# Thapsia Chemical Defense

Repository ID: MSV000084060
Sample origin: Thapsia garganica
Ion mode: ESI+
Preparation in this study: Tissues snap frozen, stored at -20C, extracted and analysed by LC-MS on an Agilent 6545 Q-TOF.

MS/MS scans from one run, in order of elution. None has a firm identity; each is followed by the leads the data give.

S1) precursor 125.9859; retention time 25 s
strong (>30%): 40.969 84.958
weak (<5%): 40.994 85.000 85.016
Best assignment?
Reads as inorganic or metal-containing ion. This scan alone may not settle the call. (p = 0.71)

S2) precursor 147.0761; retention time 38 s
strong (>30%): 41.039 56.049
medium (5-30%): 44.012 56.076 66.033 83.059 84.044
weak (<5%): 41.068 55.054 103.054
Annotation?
[M+H]+ of C5H10N2O3, probably Glutamine, NC(=O)CCC(N)C(=O)O. Class: Carboxylic acids and derivatives. (p = 0.86).
Chance of each structure for C5H10N2O3 [M+H]+: Glutamine, NC(=O)CCC(N)C(=O)O: 86%; not listed: 14%
Peaks: 84.044 = C4H6NO+ loss of CH5NO2; 66.033 = C4H4N+ loss of CH7NO3; 56.049 = C3H6N+ loss of C2H5NO3; 55.054 = C4H7+ loss of CH4N2O3; 44.012 = CH2NO+ loss of C4H9NO2; 41.039 = C3H5+ loss of C2H6N2O3

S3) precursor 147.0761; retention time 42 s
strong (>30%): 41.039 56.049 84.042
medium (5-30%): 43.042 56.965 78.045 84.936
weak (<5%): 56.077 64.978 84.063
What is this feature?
[M+H]+ of C5H10N2O3, probably Glutamine, NC(=O)CCC(N)C(=O)O. Class: Carboxylic acids and derivatives. This scan alone may not settle the call. (p = 0.87).
Chance of each structure for C5H10N2O3 [M+H]+: Glutamine, NC(=O)CCC(N)C(=O)O: 87%; not listed: 13%
Peaks: 56.049 = C3H6N+ loss of C2H5NO3; 41.039 = C3H5+ loss of C2H6N2O3

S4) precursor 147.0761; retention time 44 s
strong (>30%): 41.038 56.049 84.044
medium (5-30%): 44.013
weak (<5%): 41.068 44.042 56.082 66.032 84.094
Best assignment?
[M+H]+ of C5H10N2O3, probably Glutamine, NC(=O)CCC(N)C(=O)O. Class: Carboxylic acids and derivatives. (p = 0.88).
Chance of each structure for C5H10N2O3 [M+H]+: Glutamine, NC(=O)CCC(N)C(=O)O: 88%; not listed: 12%
Peaks: 84.044 = C4H6NO+ loss of CH5NO2; 56.049 = C3H6N+ loss of C2H5NO3; 44.013 = CH2NO+ loss of C4H9NO2; 41.038 = C3H5+ loss of C2H6N2O3

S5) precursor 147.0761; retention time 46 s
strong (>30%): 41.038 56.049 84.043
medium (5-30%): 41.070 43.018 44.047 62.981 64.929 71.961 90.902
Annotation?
[M+H]+ of C5H10N2O3, probably Glutamine, NC(=O)CCC(N)C(=O)O. Class: Carboxylic acids and derivatives. (p = 0.85).
Chance of each structure for C5H10N2O3 [M+H]+: Glutamine, NC(=O)CCC(N)C(=O)O: 85%; not listed: 15%
Peaks: 84.043 = C4H6NO+ loss of CH5NO2; 56.049 = C3H6N+ loss of C2H5NO3; 43.018 = C2H3O+ loss of C3H8N2O2; 41.038 = C3H5+ loss of C2H6N2O3

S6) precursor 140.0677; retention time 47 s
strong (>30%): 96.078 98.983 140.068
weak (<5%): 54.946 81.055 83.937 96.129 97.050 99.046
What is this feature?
Ion formula probably C5H11NNaO2+. This scan alone may not settle the call.

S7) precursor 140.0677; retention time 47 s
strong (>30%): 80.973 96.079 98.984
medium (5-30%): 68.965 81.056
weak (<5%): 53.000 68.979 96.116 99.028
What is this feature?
Ion formula probably C5H11NNaO2+. This scan alone may not settle the call. Some main peaks are unassigned, so the spectrum may be mixed.

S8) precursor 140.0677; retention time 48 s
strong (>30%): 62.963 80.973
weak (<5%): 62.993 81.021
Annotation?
Reads as inorganic or metal-containing ion. This scan alone may not settle the call. (p = 0.72)

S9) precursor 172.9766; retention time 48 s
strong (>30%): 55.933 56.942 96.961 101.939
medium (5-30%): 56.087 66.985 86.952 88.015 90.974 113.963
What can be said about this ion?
Reads as inorganic or metal-containing ion. (p = 0.80)

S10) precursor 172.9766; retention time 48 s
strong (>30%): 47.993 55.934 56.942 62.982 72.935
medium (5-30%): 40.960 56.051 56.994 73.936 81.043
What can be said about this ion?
Reads as inorganic or metal-containing ion. (p = 0.80)

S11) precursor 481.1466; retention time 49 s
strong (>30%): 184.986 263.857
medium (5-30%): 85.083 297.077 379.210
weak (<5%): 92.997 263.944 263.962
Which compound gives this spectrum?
Ion formula probably C21H30KO10+. This ion alone may not settle the call. Some main peaks are unassigned, so the spectrum may be mixed.

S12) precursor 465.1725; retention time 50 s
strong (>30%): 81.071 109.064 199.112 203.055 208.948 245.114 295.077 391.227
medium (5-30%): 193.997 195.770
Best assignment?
Ion formula probably C21H30NaO10+. This scan alone may not settle the call. (p = 0.78).
Peaks: 295.077 = C12H16NaO7+ loss of C9H14O3; 245.114 = C13H18NaO3+; 203.055 = C8H11O6+; 199.112 = C14H15O+; 109.064 = C7H9O+; 81.071 = C6H9+

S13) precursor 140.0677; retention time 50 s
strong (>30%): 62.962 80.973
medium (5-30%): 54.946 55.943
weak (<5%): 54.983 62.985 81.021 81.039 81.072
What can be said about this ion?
Reads as inorganic or metal-containing ion. This scan alone may not settle the call. (p = 0.73)

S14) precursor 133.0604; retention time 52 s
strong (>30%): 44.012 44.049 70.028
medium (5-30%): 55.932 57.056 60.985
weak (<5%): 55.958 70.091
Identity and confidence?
Ion formula probably C4H9N2O3+. (p = 0.84).
Peaks: 70.028 = C3H4NO+ loss of CH5NO2; 44.049 = C2H6N+ loss of C2H3NO3; 44.012 = CH2NO+ loss of C3H7NO2

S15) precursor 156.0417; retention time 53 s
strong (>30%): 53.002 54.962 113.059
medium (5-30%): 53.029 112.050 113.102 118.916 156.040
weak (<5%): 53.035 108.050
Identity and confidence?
The ion is C3H11NO4P+. This scan alone may not settle the call.

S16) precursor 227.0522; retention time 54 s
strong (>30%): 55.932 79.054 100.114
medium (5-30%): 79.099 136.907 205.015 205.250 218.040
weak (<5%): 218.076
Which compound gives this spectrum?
Ion formula probably C8H12NaO6+. This scan alone may not settle the call. Some main peaks are unassigned, so the spectrum may be mixed.

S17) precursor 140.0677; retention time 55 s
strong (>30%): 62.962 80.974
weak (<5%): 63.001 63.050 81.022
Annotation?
Reads as inorganic or metal-containing ion. This scan alone may not settle the call. (p = 0.69)

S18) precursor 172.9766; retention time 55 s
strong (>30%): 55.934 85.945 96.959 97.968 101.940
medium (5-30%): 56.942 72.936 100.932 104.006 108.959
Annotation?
Reads as inorganic or metal-containing ion. (p = 0.80)

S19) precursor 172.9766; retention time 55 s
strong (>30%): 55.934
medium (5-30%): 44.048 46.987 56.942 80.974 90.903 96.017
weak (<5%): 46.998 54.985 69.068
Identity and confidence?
Reads as inorganic or metal-containing ion. (p = 0.80)

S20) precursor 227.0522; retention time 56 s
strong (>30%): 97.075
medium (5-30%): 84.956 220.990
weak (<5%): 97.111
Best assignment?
Ion formula probably C8H12NaO6+. This scan alone may not settle the call. Some main peaks are unassigned, so the spectrum may be mixed.

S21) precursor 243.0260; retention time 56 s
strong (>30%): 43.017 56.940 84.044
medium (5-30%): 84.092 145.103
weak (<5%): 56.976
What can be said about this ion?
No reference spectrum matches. No formula scored well. Small ions: 84.044 C4H6NO+, 43.017 C2H3O+. Often a marker: 84.044 (glutamate or glutamine fragment); isomers are possible.

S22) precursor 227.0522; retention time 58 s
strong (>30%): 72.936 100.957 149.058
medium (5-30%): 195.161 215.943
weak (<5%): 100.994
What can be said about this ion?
Ion formula probably C8H12NaO6+. This scan alone may not settle the call. Some main peaks are unassigned, so the spectrum may be mixed.

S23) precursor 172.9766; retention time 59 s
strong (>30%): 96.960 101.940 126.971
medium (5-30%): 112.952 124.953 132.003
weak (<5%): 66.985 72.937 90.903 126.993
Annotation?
Reads as inorganic or metal-containing ion. (p = 0.80)

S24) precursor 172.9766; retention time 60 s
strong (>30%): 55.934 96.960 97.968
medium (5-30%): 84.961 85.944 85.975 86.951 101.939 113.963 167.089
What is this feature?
Reads as inorganic or metal-containing ion. (p = 0.80)

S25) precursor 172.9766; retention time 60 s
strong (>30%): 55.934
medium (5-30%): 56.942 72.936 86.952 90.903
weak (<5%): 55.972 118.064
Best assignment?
Reads as inorganic or metal-containing ion. (p = 0.80)

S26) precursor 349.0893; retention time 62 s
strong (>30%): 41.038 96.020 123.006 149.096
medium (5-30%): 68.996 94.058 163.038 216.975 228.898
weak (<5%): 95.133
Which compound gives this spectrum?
Ion C15H18NaO8+, likely [M+Na]+ of C15H18O8; structure open. This scan alone may not settle the call. (p = 0.78).
Chance of each structure for C15H18O8 [M+Na]+: O=C(O)C=Cc1ccccc1OC1OC(CO)C(O)C(O)C1O: 7%; O=C(C=Cc1ccccc1O)OC1OC(CO)C(O)C(O)C1O: 5%; Coumaroyl Hexoside, O=C(C=Cc1ccc(O)cc1)OC1OC(CO)C(O)C(O)C1O: 4%; not listed: 84%
Peaks: 163.038 = C9H7O3+ loss of C6H11NaO5; 149.096 = C10H13O+ loss of C5H5NaO7; 123.006 = C4H4NaO3+; 96.020 = C5H4O2+•; 68.996 = C3HO2+; 41.038 = C3H5+

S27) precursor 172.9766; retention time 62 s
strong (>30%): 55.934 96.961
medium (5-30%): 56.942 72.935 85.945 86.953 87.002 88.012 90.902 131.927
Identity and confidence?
Reads as inorganic or metal-containing ion. (p = 0.80)

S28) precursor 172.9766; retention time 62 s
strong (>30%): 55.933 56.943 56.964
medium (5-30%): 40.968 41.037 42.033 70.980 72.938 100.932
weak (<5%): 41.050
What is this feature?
Reads as inorganic or metal-containing ion. (p = 0.80)

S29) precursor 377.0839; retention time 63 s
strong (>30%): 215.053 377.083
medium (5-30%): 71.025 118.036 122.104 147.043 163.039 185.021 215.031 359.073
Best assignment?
Tentatively Chlorogenic Acid, O=C(C=Cc1ccc(O)c(O)c1)OC1CC(O)(C(=O)O)CC(O)C1O or a related isomer (C16H18O9, [M+Na]+). (p = 0.60).
Chance of each structure for C16H18O9 [M+Na]+: Chlorogenic Acid, O=C(C=Cc1ccc(O)c(O)c1)OC1CC(O)(C(=O)O)CC(O)C1O: 29%; O=C(C=Cc1ccc(O)c(O)c1)OC1CC(O)CC(O)(C(=O)O)C1O: 5%; 1-Caffeoylquinic acid, O=C(C=Cc1ccc(O)c(O)c1)OC1(C(=O)O)CC(O)C(O)C(O)C1: 4%; O=C(C=Cc1ccc(O)c(O)c1)OC1CC(O)C(O)C(C(=O)O)C1O: 4%; not listed: 58%
Peaks: 377.083 = C16H18NaO9+ precursor; 359.073 = C16H16NaO8+ loss of H2O; 215.053 = C7H12NaO6+ loss of C9H6O3; 215.031 = C10H8NaO4+ loss of C6H10O5; 185.021 = C9H6NaO3+ loss of C7H12O6; 163.039 = C9H7O3+; 147.043 = C9H7O2+

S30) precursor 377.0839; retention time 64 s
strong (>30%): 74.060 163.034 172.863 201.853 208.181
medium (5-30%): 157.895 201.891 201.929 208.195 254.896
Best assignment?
The ion is C16H18NaO9+. This scan alone may not settle the call. Some main peaks are unassigned, so the spectrum may be mixed.
